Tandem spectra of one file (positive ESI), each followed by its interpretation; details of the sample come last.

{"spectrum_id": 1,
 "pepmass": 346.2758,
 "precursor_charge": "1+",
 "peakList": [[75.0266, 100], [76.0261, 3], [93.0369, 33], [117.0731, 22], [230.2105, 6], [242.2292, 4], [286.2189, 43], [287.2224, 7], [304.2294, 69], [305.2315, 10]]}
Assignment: Tentative formulas, best first: C19H40NO2S+ 0.12. Precursor loses C3H6 to 304.2294. RT 12.9 min.

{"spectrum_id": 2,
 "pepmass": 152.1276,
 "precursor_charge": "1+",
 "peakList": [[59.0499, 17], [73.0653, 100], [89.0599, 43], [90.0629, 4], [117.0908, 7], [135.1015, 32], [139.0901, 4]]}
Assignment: [M+NH4]+ of C6H14O3, probably 2-(2-Ethoxyethoxy)ethanol, CCOCCOCCO. Likely class: Organooxygen compounds. RT 12.9 min.
Ranked candidates for C6H14O3 [M+NH4]+: 2-(2-Ethoxyethoxy)ethanol, CCOCCOCCO (0.81); none of these (0.19)
Annotated peaks: 135.1015 = C6H15O3+ loss of NH3; 117.0908 = C6H13O2+ loss of H2O + NH3; 89.0599 = C4H9O2+ loss of C2H9NO; 73.0653 = C4H9O+ (piece *CCOCC); 59.0499 = C3H7O+ loss of C3H11NO2

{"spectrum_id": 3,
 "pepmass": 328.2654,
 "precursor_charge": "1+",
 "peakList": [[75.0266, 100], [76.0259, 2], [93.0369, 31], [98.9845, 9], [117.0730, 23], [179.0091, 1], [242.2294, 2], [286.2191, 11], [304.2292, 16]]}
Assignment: Tentative formulas, best first: C19H38NOS+ 0.36. Precursor loses C3H6 to 286.2191. RT 12.9 min.

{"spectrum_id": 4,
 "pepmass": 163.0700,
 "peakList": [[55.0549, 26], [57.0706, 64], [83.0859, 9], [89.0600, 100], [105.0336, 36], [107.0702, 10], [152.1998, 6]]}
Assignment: Small ions: 107.0702 C4H11O3+, 89.0600 C4H9O2+. Commonly read as 89.0600 (polyethylene glycol unit), though other structures fit. RT 13.0 min.

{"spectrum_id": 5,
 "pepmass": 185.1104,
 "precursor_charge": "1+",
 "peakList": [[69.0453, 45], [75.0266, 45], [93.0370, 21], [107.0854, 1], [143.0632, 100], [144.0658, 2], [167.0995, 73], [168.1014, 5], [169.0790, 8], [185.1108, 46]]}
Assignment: Precursor loses H2O to 167.0995, C3H6 to 143.0632. Small ions: 69.0453 C3H5N2+. RT 13.0 min.

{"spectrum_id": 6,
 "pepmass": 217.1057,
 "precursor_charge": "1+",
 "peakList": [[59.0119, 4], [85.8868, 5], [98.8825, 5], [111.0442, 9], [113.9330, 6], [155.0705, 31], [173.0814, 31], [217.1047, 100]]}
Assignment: Tentative composition C9H14N4NaO+. This scan alone may not settle the call. RT 13.0 min.

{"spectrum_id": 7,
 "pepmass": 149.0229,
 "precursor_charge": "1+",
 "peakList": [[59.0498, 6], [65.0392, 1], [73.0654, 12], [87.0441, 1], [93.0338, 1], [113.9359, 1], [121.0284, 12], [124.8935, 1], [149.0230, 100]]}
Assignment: Composition C8H5O3+; not identified further. RT 13.0 min.

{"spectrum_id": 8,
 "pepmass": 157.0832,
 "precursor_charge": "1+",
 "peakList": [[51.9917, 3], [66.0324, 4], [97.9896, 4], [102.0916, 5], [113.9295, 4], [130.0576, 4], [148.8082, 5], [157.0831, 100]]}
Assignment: Composition C6H14NaO3+; not identified further. This ion alone may not settle the call. RT 13.1 min.

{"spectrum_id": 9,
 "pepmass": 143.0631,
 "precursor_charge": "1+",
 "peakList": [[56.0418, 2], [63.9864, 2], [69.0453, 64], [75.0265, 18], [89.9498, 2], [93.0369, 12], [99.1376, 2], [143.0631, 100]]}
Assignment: Likely formula C6H10N2S ([M+H]+, ion C6H11N2S+). This scan alone may not settle the call. RT 13.2 min.
Ranked candidates for C6H10N2S [M+H]+: 3-imidazol-1-ylpropane-1-thiol, SCCCn1ccnc1 (0.39); none of these (0.61)
Annotated peaks: 143.0631 = precursor; 75.0265 = C3H7S+ loss of C3H4N2; 69.0453 = C3H5N2+ loss of C3H6S

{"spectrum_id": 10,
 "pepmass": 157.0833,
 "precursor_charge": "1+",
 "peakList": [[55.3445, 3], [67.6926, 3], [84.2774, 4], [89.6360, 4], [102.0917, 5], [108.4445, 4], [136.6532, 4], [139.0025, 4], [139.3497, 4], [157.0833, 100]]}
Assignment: Tentative composition C6H14NaO3+. This ion alone may not settle the call. RT 13.2 min.

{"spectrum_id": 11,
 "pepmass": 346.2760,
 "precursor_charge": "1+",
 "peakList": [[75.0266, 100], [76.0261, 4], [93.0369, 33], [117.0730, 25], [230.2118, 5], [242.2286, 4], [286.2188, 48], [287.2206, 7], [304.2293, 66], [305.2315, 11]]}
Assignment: Tentative formulas, best first: C19H40NO2S+ 0.30. Precursor loses C3H6 to 304.2293. RT 13.3 min.

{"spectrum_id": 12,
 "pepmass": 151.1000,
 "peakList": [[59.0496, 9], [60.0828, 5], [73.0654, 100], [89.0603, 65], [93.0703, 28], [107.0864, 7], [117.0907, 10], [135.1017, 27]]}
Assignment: Small ions: 93.0703 C7H9+. RT 13.3 min.

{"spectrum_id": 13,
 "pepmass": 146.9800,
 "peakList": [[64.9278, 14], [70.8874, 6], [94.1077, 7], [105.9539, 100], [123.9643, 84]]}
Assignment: Reads as inorganic or metal-containing ion. RT 13.3 min.

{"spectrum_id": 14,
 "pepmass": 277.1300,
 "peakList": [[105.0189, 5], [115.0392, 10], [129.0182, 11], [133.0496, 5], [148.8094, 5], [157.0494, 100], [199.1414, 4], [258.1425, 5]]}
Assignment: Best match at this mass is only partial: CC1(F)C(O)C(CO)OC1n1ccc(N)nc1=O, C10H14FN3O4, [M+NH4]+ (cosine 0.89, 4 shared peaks). Small ions: 115.0392 C5H7O3+. RT 13.3 min.

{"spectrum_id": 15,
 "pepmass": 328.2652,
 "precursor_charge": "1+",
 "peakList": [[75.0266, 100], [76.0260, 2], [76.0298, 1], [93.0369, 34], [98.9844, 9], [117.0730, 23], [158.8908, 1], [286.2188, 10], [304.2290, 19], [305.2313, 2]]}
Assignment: Tentative formulas, best first: C19H38NOS+ 0.32. Precursor loses C3H6 to 286.2188. RT 13.3 min.

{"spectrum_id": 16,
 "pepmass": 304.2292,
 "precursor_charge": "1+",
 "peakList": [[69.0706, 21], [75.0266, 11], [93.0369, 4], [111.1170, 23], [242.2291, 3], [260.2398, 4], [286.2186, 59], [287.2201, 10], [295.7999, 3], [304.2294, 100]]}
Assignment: Tentative formulas, best first: C16H34NO2S+ 0.42. Precursor loses H2O to 286.2186. Small ions: 111.1170 C8H15+, 69.0706 C5H9+. RT 13.3 min.

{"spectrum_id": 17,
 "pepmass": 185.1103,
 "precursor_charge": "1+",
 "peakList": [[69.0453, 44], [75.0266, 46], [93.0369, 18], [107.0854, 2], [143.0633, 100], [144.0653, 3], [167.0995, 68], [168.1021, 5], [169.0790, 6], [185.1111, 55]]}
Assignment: Precursor loses H2O to 167.0995, C3H6 to 143.0633. Small ions: 69.0453 C3H5N2+. RT 13.3 min.

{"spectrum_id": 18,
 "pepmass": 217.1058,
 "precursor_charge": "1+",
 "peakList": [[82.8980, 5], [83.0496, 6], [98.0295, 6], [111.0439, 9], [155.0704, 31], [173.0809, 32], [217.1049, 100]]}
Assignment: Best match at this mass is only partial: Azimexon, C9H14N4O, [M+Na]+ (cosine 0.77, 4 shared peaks). Tentative formulas, best first: C10H17O5+ 0.51. Top candidate: [M+H]+ of C10H16O5. Under C10H17O5+: assigned ions: 173.0809 C8H13O4+, 155.0704 C8H11O3+, 111.0439 C6H7O2+, 83.0496 C5H7O+. RT 13.3 min.

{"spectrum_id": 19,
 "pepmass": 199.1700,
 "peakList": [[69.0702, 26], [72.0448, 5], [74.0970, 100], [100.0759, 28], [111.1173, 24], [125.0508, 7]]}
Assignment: Small ions: 111.1173 C8H15+, 69.0702 C5H9+. RT 13.4 min.

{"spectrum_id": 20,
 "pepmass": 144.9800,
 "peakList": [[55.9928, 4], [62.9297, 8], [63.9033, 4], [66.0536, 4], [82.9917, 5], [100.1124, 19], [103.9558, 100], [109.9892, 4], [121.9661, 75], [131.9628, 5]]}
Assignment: Reads as inorganic or metal-containing ion. RT 13.4 min.

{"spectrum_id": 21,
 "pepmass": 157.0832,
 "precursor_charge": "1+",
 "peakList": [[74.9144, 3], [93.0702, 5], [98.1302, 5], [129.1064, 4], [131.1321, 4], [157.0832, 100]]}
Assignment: Composition C6H14NaO3+; not identified further. This ion alone may not settle the call. RT 13.4 min.

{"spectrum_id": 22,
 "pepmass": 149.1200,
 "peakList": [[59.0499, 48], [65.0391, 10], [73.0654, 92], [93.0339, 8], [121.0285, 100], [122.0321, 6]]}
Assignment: Not annotated. RT 13.4 min.

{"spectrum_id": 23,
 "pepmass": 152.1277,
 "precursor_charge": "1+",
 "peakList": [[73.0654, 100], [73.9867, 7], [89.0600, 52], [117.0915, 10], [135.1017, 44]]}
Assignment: [M+NH4]+ of C6H14O3, probably 2-(2-Ethoxyethoxy)ethanol, CCOCCOCCO. Likely class: Organooxygen compounds. RT 13.5 min.
Ranked candidates for C6H14O3 [M+NH4]+: 2-(2-Ethoxyethoxy)ethanol, CCOCCOCCO (0.81); none of these (0.19)
Annotated peaks: 135.1017 = C6H15O3+ loss of NH3; 117.0915 = C6H13O2+ loss of H2O + NH3; 89.0600 = C4H9O2+ loss of C2H9NO; 73.0654 = C4H9O+ (piece *CCOCC)

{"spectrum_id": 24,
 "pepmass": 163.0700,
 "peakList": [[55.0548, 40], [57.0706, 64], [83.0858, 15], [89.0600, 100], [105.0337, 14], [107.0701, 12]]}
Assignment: Small ions: 107.0701 C4H11O3+, 89.0600 C4H9O2+. Commonly read as 89.0600 (polyethylene glycol unit), though other structures fit. RT 13.5 min.

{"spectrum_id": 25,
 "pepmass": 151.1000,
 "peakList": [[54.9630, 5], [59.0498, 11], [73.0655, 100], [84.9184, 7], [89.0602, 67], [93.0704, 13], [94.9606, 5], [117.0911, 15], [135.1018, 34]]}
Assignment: Small ions: 93.0704 C7H9+. RT 13.6 min.

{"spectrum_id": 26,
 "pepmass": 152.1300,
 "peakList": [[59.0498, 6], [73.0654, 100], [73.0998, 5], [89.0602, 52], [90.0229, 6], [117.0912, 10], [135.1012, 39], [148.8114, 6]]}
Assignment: Not annotated. RT 13.6 min.

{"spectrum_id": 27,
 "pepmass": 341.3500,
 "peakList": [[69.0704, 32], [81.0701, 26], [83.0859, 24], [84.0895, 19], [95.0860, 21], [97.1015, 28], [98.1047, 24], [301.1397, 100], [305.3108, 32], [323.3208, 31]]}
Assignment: Small ions: 97.1015 C7H13+, 95.0860 C7H11+, 83.0859 C6H11+, 81.0701 C6H9+, 69.0704 C5H9+. RT 13.6 min.

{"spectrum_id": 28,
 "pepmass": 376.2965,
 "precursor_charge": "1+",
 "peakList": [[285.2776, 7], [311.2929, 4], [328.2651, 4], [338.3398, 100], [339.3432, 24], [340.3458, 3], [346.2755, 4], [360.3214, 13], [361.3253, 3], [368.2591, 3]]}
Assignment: Tentative composition C22H43KNO+. This ion alone may not settle the call. Some main peaks are unassigned, so the spectrum may be mixed. RT 13.7 min.

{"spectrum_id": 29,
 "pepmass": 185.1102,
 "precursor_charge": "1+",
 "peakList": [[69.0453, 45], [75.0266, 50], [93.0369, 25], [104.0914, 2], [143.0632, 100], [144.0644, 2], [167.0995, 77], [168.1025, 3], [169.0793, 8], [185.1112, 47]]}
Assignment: Precursor loses H2O to 167.0995, C3H6 to 143.0632. Small ions: 69.0453 C3H5N2+. RT 13.7 min.

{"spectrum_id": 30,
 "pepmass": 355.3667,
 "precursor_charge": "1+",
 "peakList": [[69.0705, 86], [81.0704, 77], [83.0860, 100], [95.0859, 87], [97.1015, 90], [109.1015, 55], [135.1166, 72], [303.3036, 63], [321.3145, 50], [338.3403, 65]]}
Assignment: Tentatively the lipid FA 22:1 amide (C22H43NO, [M+NH4]+). RT 13.7 min.
Annotated peaks: 338.3403 = C22H44NO+ loss of NH3; 135.1166 = C10H15+; 109.1015 = C8H13+; 97.1015 = C7H13+; 95.0859 = C7H11+; 83.0860 = C6H11+; 81.0704 = C6H9+; 69.0705 = C5H9+

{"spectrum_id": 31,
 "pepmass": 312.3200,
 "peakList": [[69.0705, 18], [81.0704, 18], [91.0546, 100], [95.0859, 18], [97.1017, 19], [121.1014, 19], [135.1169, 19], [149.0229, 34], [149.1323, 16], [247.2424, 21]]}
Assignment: Small ions: 97.1017 C7H13+, 95.0859 C7H11+, 91.0546 C7H7+, 81.0704 C6H9+, 69.0705 C5H9+. Commonly read as 91.0546 (benzyl or tropylium), though other structures fit. RT 13.7 min.

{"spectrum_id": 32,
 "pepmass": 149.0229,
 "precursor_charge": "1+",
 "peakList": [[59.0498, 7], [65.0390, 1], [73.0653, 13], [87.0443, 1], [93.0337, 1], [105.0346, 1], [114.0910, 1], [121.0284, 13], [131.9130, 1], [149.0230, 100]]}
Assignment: Composition C8H5O3+; not identified further. RT 13.8 min.

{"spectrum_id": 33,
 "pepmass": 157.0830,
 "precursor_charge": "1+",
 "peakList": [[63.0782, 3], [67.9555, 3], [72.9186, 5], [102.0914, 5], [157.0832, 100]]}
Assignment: Composition C6H14NaO3+; not identified further. This ion alone may not settle the call. RT 13.8 min.

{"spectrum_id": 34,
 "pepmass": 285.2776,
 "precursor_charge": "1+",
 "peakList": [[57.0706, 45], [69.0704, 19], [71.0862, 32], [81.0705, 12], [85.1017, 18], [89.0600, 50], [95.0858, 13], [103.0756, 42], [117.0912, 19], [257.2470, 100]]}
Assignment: Tentatively the lipid FA 16:0 ethyl ester (C18H36O2, [M+H]+). RT 13.8 min.
Annotated peaks: 257.2470 = C16H33O2+ loss of C2H4; 117.0912 = C6H13O2+; 103.0756 = C5H11O2+; 95.0858 = C7H11+; 85.1017 = C6H13+; 81.0705 = C6H9+; 71.0862 = C5H11+; 69.0704 = C5H9+; 57.0706 = C4H9+

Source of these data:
Listed for the study as a whole: Bacteria, Fungi
Acquired on: Q Exactive Plus
Sample: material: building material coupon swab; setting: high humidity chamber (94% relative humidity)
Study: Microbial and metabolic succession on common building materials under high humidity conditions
Keywords: metabolomics, built environment
